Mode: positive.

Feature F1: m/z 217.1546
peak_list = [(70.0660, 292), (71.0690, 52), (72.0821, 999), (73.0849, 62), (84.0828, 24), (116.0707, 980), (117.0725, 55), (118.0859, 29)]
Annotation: Tentative composition C10H21N2O3+. This spectrum alone may not be enough to confirm it. Confidence 0.73. Elutes at 0.5 min.
Possible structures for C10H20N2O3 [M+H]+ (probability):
- Valylvaline, CC(C)C(N)C(=O)NC(C(=O)O)C(C)C 10%
- something else 90%
Peak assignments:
- 70.0660: C4H8N+ (loss of C6H13NO3)
- 116.0707: C5H10NO2+ (loss of C5H11NO)

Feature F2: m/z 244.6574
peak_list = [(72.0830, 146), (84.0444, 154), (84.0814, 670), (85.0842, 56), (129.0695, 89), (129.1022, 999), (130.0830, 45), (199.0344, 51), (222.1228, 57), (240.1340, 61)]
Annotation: No confident formula. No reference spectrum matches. Elutes at 0.9 min.

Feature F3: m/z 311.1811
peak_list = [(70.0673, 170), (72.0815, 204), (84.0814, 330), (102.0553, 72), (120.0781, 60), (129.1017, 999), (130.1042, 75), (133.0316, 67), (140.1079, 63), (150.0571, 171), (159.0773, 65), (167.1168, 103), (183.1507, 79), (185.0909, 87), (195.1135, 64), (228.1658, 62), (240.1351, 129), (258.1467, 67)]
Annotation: By mass alone: 102.0553 C4H8NO2+, 84.0814 C5H10N+. Possible markers: 84.0814 (lysine or pipecolate immonium). No confident formula. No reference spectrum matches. Elutes at 2.9 min.

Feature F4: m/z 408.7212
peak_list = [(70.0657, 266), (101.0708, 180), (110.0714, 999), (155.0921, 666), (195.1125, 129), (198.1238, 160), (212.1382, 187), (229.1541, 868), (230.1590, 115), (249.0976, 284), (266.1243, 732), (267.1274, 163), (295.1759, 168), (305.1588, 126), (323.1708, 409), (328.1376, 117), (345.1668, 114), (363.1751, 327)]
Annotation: By mass alone: 110.0714 C5H8N3+, 101.0708 C4H9N2O+, 70.0657 C4H8N+. Possible markers: 110.0714 (histidine immonium), 70.0657 (proline immonium). No confident formula. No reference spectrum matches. Elutes at 3.0 min.

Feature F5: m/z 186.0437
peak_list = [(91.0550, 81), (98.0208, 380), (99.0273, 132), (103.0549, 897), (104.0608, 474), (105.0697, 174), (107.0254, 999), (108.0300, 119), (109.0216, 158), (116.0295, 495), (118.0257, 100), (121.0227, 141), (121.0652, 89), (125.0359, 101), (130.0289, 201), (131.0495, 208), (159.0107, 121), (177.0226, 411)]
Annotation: By mass alone: 121.0652 C8H9O+. No confident formula. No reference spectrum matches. Elutes at 3.1 min.

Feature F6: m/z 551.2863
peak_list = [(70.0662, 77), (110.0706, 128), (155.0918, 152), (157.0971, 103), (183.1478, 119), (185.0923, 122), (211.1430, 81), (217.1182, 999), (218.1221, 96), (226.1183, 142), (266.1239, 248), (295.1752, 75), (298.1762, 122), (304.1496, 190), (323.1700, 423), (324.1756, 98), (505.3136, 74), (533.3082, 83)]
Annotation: By mass alone: 157.0971 C7H13N2O2+. No confident formula. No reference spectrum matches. Elutes at 3.1 min.

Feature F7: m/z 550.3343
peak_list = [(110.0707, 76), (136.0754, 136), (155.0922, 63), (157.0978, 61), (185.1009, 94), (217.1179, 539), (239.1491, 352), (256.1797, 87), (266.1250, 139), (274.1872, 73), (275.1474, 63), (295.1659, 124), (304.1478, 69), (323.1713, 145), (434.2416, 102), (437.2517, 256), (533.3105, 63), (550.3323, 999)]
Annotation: Tentative composition C26H44N7O6+. Confidence 0.52. Elutes at 3.2 min.
Peak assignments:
- 110.0707: C5H8N3+
- 136.0754: C8H10NO+
- 155.0922: C6H11N4O+
- 157.0978: C7H13N2O2+
- 217.1179: C9H17N2O4+
- 239.1491: C10H23O6+
- 266.1250: C11H16N5O3+
- 274.1872: C11H24N5O3+
- 323.1713: C15H23N4O4+
- 437.2517: C20H33N6O5+ (loss of C6H11NO)
- 550.3323: precursor

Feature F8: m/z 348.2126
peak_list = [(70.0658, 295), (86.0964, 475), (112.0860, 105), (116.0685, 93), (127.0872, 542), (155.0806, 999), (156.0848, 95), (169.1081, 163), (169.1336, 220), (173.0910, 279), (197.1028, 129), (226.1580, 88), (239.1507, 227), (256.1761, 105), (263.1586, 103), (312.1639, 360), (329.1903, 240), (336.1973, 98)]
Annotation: By mass alone: 169.1336 C9H17N2O+, 169.1081 C7H13N4O+, 127.0872 C6H11N2O+, 86.0964 C5H12N+. Possible markers: 86.0964 (leucine or isoleucine immonium). No confident formula. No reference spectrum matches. Elutes at 3.2 min.

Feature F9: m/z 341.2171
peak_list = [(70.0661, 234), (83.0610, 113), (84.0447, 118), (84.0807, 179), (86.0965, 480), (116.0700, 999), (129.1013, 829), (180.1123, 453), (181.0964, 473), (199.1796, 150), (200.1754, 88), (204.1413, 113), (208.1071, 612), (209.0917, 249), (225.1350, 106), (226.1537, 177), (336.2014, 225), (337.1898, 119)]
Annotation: By mass alone: 86.0965 C5H12N+, 84.0807 C5H10N+, 84.0447 C4H6NO+. Possible markers: 86.0965 (leucine or isoleucine immonium), 84.0807 (lysine or pipecolate immonium). No confident formula. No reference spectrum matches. Elutes at 3.3 min.

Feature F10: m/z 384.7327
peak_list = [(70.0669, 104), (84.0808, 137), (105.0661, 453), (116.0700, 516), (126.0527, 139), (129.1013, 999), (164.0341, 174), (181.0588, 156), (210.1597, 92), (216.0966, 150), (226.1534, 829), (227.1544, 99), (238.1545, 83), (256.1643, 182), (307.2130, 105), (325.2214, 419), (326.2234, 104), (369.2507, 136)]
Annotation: By mass alone: 105.0661 C3H9N2O2+, 84.0808 C5H10N+. No confident formula. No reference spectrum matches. Elutes at 3.3 min.

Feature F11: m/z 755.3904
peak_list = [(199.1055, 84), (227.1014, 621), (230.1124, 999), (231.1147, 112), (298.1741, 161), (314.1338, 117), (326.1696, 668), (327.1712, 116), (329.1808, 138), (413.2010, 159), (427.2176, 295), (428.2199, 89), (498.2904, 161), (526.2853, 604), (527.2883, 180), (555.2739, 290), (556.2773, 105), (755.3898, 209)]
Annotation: Likely formula C33H54N8O12 ([M+H]+, ion C33H55N8O12+). Confidence 0.88. Elutes at 3.3 min.
Peak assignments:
- 227.1014: C8H13N5O3+•
- 230.1124: C7H14N6O3+•
- 314.1338: C13H20N3O6+
- 329.1808: C13H29O9+
- 498.2904: C22H44NO11+
- 526.2853: C23H44NO12+
- 555.2739: C19H39N8O11+
- 755.3898: precursor

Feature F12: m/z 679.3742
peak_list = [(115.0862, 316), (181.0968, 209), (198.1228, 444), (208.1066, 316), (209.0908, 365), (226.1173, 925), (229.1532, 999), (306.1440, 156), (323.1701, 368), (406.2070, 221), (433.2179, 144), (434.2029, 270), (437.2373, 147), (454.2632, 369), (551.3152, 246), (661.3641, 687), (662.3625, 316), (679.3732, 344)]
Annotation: Neutral losses: H2O to 661.3641. By mass alone: 115.0862 C5H11N2O+. No confident formula. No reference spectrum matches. Elutes at 3.4 min.

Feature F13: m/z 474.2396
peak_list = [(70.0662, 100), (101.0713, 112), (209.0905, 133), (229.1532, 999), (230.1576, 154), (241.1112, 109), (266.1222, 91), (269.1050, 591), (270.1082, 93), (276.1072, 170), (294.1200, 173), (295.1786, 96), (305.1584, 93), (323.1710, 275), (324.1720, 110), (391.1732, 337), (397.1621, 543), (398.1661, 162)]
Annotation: By mass alone: 101.0713 C4H9N2O+. No confident formula. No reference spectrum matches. Elutes at 3.4 min.

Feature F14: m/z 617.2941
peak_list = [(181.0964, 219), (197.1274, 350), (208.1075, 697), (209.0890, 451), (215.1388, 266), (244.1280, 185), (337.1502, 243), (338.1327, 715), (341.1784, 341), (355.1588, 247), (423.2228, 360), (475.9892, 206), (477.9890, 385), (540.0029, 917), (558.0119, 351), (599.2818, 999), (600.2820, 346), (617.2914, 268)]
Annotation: No confident formula. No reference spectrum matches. Elutes at 3.4 min.

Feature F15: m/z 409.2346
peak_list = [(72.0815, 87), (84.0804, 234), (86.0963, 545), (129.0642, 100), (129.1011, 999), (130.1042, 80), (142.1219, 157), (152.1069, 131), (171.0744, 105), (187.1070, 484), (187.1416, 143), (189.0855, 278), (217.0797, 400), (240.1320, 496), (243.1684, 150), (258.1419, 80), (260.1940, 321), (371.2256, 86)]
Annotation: By mass alone: 152.1069 C9H14NO+, 86.0963 C5H12N+, 84.0804 C5H10N+. Possible markers: 86.0963 (leucine or isoleucine immonium), 84.0804 (lysine or pipecolate immonium). No confident formula. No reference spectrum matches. Elutes at 3.5 min.

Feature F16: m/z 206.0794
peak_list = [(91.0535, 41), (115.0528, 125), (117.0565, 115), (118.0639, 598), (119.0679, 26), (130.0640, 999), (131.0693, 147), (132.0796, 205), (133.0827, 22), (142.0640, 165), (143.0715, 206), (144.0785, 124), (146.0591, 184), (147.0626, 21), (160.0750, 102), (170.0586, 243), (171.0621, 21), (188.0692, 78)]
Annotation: Neutral losses: 2 H2O to 170.0586, C2H4O2 to 146.0591, CH2O2 + H2O to 142.0640, C2H2O3 to 132.0796. No confident formula. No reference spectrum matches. Elutes at 3.5 min.

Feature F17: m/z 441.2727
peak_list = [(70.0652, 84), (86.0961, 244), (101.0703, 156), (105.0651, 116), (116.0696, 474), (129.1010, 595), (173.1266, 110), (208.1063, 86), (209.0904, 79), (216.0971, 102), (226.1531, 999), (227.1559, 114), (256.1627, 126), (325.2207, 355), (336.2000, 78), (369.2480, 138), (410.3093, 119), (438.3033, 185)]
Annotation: By mass alone: 86.0961 C5H12N+, 70.0652 C4H8N+. Possible markers: 86.0961 (leucine or isoleucine immonium). No confident formula. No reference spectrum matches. Elutes at 3.6 min.

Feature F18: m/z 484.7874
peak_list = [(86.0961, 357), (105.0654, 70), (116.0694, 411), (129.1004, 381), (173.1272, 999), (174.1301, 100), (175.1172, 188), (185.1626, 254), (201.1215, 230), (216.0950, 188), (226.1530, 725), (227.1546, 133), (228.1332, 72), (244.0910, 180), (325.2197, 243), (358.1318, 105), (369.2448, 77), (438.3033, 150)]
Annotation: By mass alone: 105.0654 C3H9N2O2+, 86.0961 C5H12N+. Possible markers: 86.0961 (leucine or isoleucine immonium). No confident formula. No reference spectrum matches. Elutes at 3.7 min.

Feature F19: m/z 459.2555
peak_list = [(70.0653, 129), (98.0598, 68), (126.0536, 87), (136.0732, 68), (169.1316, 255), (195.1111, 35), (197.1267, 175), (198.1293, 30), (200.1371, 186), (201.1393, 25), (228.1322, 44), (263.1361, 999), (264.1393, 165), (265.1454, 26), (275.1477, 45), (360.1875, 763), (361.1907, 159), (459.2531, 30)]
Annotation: By mass alone: 98.0598 C5H8NO+, 70.0653 C4H8N+. No confident formula. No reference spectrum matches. Elutes at 3.8 min.

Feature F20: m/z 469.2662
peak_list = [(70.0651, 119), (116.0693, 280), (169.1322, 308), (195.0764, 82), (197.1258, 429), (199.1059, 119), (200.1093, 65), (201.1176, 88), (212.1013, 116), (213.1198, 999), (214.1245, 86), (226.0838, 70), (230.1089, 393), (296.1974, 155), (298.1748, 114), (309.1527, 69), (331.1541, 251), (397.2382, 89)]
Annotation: By mass alone: 70.0651 C4H8N+. No confident formula. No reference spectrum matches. Elutes at 3.8 min.

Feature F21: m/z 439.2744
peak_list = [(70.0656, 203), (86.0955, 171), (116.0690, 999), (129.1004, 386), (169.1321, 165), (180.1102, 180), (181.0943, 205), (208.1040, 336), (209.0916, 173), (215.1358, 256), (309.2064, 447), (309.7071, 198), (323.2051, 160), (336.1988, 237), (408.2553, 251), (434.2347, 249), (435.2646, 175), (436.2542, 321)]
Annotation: By mass alone: 70.0656 C4H8N+. Possible markers: 70.0656 (proline immonium). No confident formula. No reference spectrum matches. Elutes at 3.8 min.

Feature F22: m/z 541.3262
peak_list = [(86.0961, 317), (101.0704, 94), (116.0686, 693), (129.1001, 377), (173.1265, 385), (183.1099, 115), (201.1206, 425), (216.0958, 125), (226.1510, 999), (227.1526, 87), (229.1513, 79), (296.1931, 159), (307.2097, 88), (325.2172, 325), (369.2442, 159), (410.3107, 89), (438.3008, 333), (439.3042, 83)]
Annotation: By mass alone: 101.0704 C4H9N2O+, 86.0961 C5H12N+. Possible markers: 86.0961 (leucine or isoleucine immonium). No confident formula. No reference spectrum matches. Elutes at 4.0 min.

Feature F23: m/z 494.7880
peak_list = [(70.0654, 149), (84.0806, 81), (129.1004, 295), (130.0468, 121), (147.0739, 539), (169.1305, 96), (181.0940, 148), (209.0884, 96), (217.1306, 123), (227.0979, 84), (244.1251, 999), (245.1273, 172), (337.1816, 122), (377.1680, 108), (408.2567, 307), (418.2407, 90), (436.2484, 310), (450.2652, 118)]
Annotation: By mass alone: 84.0806 C5H10N+, 70.0654 C4H8N+. No confident formula. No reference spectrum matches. Elutes at 4.0 min.

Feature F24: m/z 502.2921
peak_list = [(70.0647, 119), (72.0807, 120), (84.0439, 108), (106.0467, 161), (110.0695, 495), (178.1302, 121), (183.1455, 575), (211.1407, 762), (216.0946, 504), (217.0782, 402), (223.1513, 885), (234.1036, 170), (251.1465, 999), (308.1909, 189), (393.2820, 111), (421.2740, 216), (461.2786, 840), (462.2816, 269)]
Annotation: By mass alone: 84.0439 C4H6NO+, 72.0807 C4H10N+, 70.0647 C4H8N+. No confident formula. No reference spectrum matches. Elutes at 4.2 min.

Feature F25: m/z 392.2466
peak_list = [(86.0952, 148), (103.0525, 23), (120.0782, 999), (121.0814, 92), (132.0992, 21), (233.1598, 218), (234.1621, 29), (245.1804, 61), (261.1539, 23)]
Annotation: Candidate ion formulas, none certain: C19H38NO5S+ (46% of fragment height). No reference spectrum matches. Elutes at 4.3 min.

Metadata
Source given for the study: food fermentation metagenome
Instrument: maXis
Preparation in this study: Standard ethanol extraction; C18 reversed-phase UHPLC on a Bruker maXis Impact, positive polarity LC-MS/MS.
Material: bloomy cheese
Extract: ethanol
Food category: Cheese_goat_soft_bloomy
Method: C18 RP-UHPLC, positive, maXis Impact
Dataset: GFOP - Food - Plate7 cheese
